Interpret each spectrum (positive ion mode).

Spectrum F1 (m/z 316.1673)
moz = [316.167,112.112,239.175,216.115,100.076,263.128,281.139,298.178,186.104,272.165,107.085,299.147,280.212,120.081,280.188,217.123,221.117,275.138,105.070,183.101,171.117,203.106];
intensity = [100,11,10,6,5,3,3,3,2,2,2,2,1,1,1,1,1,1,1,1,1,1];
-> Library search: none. No formula scored well. Small ions: 171.117 C13H15+, 120.081 C8H10N+, 112.112 C7H14N+, 107.085 C8H11+, 105.070 C8H9+, 100.076 C5H10NO+. Retention 4.3 min.

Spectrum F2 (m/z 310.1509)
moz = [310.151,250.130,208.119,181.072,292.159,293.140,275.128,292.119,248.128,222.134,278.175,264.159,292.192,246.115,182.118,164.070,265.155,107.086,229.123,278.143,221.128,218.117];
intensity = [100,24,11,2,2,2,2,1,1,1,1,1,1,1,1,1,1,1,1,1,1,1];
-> Ion formula probably C13H20N5O4+. Retention 4.7 min.
Peaks:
  181.072: C7H9N4O2+
  208.119: C9H14N5O+
  222.134: C10H16N5O+ (C3H4O3 lost)
  250.130: C11H16N5O2+ (C2H4O2 lost)
  310.151: precursor

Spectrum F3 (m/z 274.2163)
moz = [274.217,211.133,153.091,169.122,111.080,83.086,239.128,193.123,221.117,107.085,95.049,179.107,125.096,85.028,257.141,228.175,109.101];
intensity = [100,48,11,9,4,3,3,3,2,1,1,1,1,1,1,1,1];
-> Ion formula probably C18H28NO+. This scan alone may not settle the call. Retention 4.8 min.

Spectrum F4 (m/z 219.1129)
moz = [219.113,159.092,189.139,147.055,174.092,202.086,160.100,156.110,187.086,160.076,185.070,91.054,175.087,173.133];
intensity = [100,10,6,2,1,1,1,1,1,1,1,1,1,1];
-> C12H15N2O2+; most likely C12H14N2O2 as [M+H]+. No structure assigned. Retention 4.4 min.
Peaks:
  91.054: C7H7+
  147.055: C8H7N2O+ (C4H8O lost)
  159.092: C10H11N2+ (C2H4O2 lost)
  160.076: C10H10NO+ (C2H5NO lost)
  174.092: C11H12NO+ (CH3NO lost)
  175.087: C10H11N2O+ (C2H4O lost)
  185.070: C11H9N2O+ (CH6O lost)
  187.086: C11H11N2O+ (CH4O lost)
  202.086: C12H12NO2+ (NH3 lost)
  219.113: precursor

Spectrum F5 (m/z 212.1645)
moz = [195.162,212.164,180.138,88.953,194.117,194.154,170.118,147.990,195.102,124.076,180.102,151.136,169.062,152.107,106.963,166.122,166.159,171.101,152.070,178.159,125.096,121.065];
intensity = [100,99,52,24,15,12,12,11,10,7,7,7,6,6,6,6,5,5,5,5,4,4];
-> C12H22NO2+; most likely C12H21NO2 as [M+H]+. No structure assigned. Retention 4.0 min.
Peaks:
  124.076: C7H10NO+ (C5H12O lost)
  125.096: C8H13O+ (C4H9NO lost)
  152.107: C9H14NO+ (C3H8O lost)
  166.122: C10H16NO+ (C2H6O lost)
  166.159: C11H20N+ (CH2O2 lost)
  170.118: C9H16NO2+ (C3H6 lost)
  180.138: C11H18NO+ (CH4O lost)
  194.154: C12H20NO+ (H2O lost)
  212.164: precursor

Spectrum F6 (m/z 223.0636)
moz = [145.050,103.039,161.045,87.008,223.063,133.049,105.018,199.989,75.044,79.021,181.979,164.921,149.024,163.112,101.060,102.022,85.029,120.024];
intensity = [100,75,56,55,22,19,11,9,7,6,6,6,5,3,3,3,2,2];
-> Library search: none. No formula scored well. Small ions: 161.045 C6H9O5+, 145.050 C6H9O4+, 133.049 C5H9O4+, 105.018 C3H5O4+, 103.039 C4H7O3+, 87.008 C3H3O3+, 75.044 C3H7O2+. Retention 0.8 min.

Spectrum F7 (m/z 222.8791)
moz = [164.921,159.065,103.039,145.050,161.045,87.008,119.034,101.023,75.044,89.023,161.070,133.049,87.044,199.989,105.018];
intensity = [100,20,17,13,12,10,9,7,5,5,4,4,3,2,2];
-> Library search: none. No formula scored well. Retention 0.7 min.

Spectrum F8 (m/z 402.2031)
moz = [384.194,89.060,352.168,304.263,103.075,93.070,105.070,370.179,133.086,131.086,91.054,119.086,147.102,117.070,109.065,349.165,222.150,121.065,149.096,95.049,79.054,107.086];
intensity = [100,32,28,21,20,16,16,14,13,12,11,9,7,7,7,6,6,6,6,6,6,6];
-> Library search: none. Candidate ion formulas, none certain: C19H33NO6P+ 0.29. Losses from the precursor: H2O to 384.194. Small ions: 149.096 C10H13O+, 147.102 C7H15O3+, 133.086 C6H13O3+, 131.086 C10H11+, 121.065 C8H9O+, 119.086 C9H11+, 117.070 C9H9+, 109.065 C7H9O+, 107.086 C8H11+, 105.070 C8H9+, 103.075 C5H11O2+, 95.049 C6H7O+, 93.070 C7H9+, 91.054 C7H7+, 89.060 C4H9O2+, 79.054 C6H7+. Retention 4.3 min.

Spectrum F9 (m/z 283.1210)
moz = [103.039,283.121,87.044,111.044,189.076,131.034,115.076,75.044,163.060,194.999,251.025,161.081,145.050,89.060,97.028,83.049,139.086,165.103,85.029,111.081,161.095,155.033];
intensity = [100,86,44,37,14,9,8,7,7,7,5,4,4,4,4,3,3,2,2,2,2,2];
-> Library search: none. Candidate ion formulas, none certain: C11H23O6S+ 0.80. If right, neutral C11H22O6S, [M+H]+. Under C11H23O6S+: main product ions: 189.076 C8H13O5+, 163.060 C6H11O5+, 161.081 C7H13O4+, 131.034 C5H7O4+, 115.076 C6H11O2+, 111.044 C6H7O2+, 103.039 C4H7O3+, 87.044 C4H7O2+, 75.044 C3H7O2+. Retention 0.9 min.

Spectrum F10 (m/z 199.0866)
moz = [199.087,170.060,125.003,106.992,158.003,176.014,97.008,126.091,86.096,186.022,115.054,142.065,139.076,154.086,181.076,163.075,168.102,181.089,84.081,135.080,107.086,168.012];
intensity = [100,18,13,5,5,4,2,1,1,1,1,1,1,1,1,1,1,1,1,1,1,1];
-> Ion formula probably C12H11N2O+. The call may need more than this one scan. Retention 3.1 min.

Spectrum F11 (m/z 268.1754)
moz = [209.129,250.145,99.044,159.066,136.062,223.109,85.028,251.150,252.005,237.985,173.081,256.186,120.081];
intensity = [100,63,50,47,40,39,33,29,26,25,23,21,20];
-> Ion formula probably C11H26NO6+. This ion alone may not settle the call. Retention 1.4 min.

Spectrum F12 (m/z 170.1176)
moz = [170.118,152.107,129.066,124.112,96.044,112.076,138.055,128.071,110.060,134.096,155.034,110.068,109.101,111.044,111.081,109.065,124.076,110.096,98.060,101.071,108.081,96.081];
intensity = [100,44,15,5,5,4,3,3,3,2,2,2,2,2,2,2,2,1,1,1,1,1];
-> C9H16NO2+; most likely C9H15NO2 as [M+H]+. No structure assigned. Retention 3.4 min.
Peaks:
  96.044: C5H6NO+ (C4H10O lost)
  109.065: C7H9O+ (C2H7NO lost)
  109.101: C8H13+ (CH3NO2 lost)
  110.060: C6H8NO+ (C3H8O lost)
  111.044: C6H7O2+ (C3H9N lost)
  111.081: C7H11O+ (C2H5NO lost)
  112.076: C6H10NO+ (C3H6O lost)
  124.112: C8H14N+ (CH2O2 lost)
  128.071: C6H10NO2+ (C3H6 lost)
  134.096: C9H12N+ (2 H2O lost)
  152.107: C9H14NO+ (H2O lost)
  170.118: precursor

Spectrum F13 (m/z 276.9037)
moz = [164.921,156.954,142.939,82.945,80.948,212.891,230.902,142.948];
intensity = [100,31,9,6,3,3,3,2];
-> Likely inorganic or metal-containing ion. Retention 0.7 min.

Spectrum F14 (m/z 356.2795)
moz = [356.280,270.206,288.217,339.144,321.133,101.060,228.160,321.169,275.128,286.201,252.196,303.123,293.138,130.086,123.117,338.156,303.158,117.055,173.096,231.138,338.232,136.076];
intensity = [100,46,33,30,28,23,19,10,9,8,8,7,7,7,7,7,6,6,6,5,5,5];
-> Ion formula probably C20H38NO4+. Retention 4.7 min.
Peaks:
  101.060: C5H9O2+
  117.055: C5H9O3+
  123.117: C9H15+
  130.086: C6H12NO2+
  136.076: C8H10NO+
  173.096: C12H13O+
  228.160: C12H22NO3+
  252.196: C15H26NO2+
  270.206: C15H28NO3+ (C5H10O lost)
  286.201: C15H28NO4+ (C5H10 lost)
  288.217: C15H30NO4+ (C5H8 lost)
  356.280: precursor

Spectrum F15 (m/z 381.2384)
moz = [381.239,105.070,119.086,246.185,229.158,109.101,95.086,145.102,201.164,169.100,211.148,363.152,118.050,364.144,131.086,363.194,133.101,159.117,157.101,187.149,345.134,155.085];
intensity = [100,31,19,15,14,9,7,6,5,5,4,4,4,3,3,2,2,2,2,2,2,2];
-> Ion formula probably C20H33N2O5+. This scan alone may not settle the call. Retention 3.8 min.
Peaks:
  95.086: C7H11+
  105.070: C8H9+
  109.101: C8H13+
  118.050: C4H8NO3+
  119.086: C9H11+
  131.086: C10H11+
  133.101: C10H13+
  145.102: C11H13+
  155.085: C12H11+
  157.101: C12H13+
  159.117: C12H15+
  169.100: C13H13+
  187.149: C14H19+
  201.164: C15H21+
  229.158: C16H21O+
  246.185: C16H24NO+
  381.239: precursor

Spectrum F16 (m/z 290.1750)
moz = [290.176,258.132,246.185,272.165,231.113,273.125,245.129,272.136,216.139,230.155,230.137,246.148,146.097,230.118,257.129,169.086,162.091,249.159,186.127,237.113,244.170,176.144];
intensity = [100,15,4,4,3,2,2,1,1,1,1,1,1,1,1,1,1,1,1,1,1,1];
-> Ion formula probably C17H24NO3+. Retention 3.8 min.

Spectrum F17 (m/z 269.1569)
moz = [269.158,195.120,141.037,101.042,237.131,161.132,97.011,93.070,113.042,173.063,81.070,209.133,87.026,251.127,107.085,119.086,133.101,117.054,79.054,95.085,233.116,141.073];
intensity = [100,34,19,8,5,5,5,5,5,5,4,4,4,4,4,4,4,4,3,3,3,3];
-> Ion formula probably C15H25O2S+. Retention 4.1 min.
Peaks:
  79.054: C6H7+
  81.070: C6H9+
  87.026: C4H7S+
  93.070: C7H9+
  95.085: C7H11+
  97.011: C5H5S+
  101.042: C5H9S+
  107.085: C8H11+
  113.042: C6H9S+
  119.086: C9H11+
  133.101: C10H13+
  141.037: C7H9OS+
  141.073: C8H13S+
  161.132: C12H17+
  173.063: C8H13O2S+ (C7H12 lost)
  195.120: C12H19S+ (C3H6O2 lost)
  237.131: C14H21OS+ (CH4O lost)
  269.158: precursor

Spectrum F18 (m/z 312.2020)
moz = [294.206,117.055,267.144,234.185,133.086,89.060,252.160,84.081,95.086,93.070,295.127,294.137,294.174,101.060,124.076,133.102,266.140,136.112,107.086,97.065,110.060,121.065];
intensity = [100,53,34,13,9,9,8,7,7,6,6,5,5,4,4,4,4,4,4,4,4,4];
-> The ion is C13H30NO7+. This scan alone may not settle the call. Retention 3.4 min.

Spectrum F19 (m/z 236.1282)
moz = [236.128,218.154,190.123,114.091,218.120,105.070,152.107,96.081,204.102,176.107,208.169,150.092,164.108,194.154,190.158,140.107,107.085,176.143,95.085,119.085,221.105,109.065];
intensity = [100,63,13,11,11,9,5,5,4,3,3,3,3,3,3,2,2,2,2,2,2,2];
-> The ion is C13H18NO3+. Retention 3.9 min.

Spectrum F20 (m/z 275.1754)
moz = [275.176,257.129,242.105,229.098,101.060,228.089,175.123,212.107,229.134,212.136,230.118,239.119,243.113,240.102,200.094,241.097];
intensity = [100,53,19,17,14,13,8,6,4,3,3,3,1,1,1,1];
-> The ion is C16H23N2O2+. This scan alone may not settle the call. Retention 4.8 min.

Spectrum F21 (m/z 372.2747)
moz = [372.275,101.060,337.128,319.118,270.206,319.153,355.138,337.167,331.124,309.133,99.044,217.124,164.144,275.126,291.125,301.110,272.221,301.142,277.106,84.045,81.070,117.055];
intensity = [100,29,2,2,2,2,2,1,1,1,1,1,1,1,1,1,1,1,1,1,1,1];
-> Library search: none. Candidate ion formulas, none certain: C20H38NO5+ 0.49. Small ions: 101.060 C5H9O2+. Retention 3.8 min.

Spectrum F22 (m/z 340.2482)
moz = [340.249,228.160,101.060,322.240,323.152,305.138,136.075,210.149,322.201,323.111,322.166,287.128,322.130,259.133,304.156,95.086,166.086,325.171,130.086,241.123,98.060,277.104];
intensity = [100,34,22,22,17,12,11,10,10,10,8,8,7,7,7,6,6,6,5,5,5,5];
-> Ion formula probably C19H34NO4+. Retention 4.2 min.
Peaks:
  95.086: C7H11+
  98.060: C5H8NO+
  101.060: C5H9O2+
  130.086: C6H12NO2+
  136.075: C8H10NO+
  166.086: C9H12NO2+
  210.149: C12H20NO2+
  228.160: C12H22NO3+
  340.249: precursor

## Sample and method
Source given for the study: environmental samples
Mass spectrometer: Q Exactive
Preparation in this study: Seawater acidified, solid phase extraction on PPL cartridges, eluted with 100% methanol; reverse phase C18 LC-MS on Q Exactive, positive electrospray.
Extract: solid phase extraction (PPL), methanol
Method: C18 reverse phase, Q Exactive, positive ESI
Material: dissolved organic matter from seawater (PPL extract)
Dataset: Lab ETNP 2017 and 2018
Repository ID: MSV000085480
